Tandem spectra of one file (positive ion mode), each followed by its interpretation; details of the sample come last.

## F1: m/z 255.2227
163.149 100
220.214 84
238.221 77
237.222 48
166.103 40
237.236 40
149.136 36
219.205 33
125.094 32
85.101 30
No confident formula. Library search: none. It comes off at 428 s.

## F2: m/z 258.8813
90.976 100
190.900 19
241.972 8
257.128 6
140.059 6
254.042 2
Reads as inorganic or metal-containing ion. It comes off at 591 s.

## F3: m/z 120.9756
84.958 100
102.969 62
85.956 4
Reads as inorganic or metal-containing ion. This scan alone may not settle the call. It comes off at 158 s.

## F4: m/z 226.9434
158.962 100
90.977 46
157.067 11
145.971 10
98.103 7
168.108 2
Reads as inorganic or metal-containing ion. This scan alone may not settle the call. It comes off at 595 s.

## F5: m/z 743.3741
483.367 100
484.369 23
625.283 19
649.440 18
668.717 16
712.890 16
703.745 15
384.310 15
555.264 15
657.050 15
No confident formula. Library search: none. It comes off at 383 s.

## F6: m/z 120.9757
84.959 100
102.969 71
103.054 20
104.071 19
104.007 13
Reads as inorganic or metal-containing ion. This scan alone may not settle the call. It comes off at 148 s.

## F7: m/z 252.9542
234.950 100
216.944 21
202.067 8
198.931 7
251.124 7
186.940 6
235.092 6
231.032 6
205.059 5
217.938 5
Reads as inorganic or metal-containing ion. It comes off at 152 s.

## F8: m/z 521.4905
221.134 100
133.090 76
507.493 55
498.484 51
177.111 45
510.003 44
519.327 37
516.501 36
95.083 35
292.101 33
No confident formula. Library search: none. It comes off at 307 s.

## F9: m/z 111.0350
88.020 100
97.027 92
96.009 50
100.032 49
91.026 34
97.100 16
No confident formula. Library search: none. It comes off at 219 s.

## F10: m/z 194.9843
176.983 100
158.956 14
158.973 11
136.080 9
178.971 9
Reads as inorganic or metal-containing ion. This scan alone may not settle the call. It comes off at 237 s.

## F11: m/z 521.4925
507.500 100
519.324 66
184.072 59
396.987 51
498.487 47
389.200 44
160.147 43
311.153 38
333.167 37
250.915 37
No confident formula. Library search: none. It comes off at 335 s.

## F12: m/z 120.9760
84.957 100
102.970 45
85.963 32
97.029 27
Reads as inorganic or metal-containing ion. It comes off at 231 s.

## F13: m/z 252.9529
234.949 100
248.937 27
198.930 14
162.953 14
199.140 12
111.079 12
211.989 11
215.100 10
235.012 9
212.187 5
Reads as inorganic or metal-containing ion. This scan alone may not settle the call. It comes off at 245 s.

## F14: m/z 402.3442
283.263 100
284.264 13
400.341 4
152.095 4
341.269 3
Formula candidates: C25H44N3O+, score 0.13. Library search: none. It comes off at 368 s.

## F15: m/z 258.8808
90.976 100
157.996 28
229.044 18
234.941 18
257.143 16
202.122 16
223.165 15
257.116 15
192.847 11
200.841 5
Reads as inorganic or metal-containing ion. This scan alone may not settle the call. It comes off at 580 s.

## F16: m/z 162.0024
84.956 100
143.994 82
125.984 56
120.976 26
Reads as inorganic or metal-containing ion. It comes off at 143 s.

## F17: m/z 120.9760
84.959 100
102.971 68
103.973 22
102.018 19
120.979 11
Reads as inorganic or metal-containing ion. This scan alone may not settle the call. It comes off at 233 s.

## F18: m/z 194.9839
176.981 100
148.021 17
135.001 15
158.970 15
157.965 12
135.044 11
Reads as inorganic or metal-containing ion. It comes off at 142 s.

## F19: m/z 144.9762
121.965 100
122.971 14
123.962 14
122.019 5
Reads as inorganic or metal-containing ion. It comes off at 570 s.

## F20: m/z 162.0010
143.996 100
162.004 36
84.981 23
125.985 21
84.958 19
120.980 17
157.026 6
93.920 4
Reads as inorganic or metal-containing ion. This scan alone may not settle the call. It comes off at 262 s.

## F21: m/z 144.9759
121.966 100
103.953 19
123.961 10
Reads as inorganic or metal-containing ion. This scan alone may not settle the call. It comes off at 539 s.

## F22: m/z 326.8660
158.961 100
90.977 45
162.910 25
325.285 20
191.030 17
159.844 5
Reads as inorganic or metal-containing ion. This scan alone may not settle the call. It comes off at 595 s.

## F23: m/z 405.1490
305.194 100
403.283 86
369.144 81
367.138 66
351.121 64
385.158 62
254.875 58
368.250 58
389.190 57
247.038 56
Precursor loses 3 H2O to 351.121. No confident formula. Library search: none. It comes off at 349 s.

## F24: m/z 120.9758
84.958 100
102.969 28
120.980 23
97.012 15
Reads as inorganic or metal-containing ion. This scan alone may not settle the call. It comes off at 266 s.

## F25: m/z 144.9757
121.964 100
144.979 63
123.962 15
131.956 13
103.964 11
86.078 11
Reads as inorganic or metal-containing ion. It comes off at 548 s.

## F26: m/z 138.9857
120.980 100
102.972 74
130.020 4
Reads as inorganic or metal-containing ion. This scan alone may not settle the call. It comes off at 214 s.

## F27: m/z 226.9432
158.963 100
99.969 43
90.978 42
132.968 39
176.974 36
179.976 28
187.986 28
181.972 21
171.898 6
Reads as inorganic or metal-containing ion. This scan alone may not settle the call. It comes off at 581 s.

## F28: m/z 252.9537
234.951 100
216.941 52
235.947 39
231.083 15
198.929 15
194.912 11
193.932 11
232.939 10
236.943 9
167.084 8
Reads as inorganic or metal-containing ion. It comes off at 145 s.

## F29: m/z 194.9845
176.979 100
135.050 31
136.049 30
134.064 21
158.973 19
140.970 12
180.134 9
Reads as inorganic or metal-containing ion. It comes off at 238 s.

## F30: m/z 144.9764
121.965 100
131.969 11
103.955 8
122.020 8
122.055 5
Reads as inorganic or metal-containing ion. This scan alone may not settle the call. It comes off at 520 s.

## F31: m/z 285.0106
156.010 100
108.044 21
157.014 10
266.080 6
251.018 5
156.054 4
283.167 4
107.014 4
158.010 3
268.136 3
Formula candidates: C9H9N4O3S2+, score 0.19. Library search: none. It comes off at 163 s.

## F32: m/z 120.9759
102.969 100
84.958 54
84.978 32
Reads as inorganic or metal-containing ion. This scan alone may not settle the call. It comes off at 341 s.

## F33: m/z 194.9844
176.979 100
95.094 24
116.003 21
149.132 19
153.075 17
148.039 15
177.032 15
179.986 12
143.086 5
Reads as inorganic or metal-containing ion. This scan alone may not settle the call. It comes off at 233 s.

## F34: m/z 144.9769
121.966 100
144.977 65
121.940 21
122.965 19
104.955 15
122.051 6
Reads as inorganic or metal-containing ion. It comes off at 571 s.

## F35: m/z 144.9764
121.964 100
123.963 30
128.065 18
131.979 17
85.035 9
Reads as inorganic or metal-containing ion. This scan alone may not settle the call. It comes off at 541 s.

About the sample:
Source: Homo sapiens
Instrument: maXis
Study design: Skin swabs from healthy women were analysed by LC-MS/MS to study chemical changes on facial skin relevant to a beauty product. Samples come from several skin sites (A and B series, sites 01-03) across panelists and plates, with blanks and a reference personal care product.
Clinical group: healthy
Material: facial skin swab
Extract: ethanol-water 1:1
Method: C18 reverse phase, ESI positive, maXis
Dataset: Shiseido skin samples
Tags: skin, beauty products
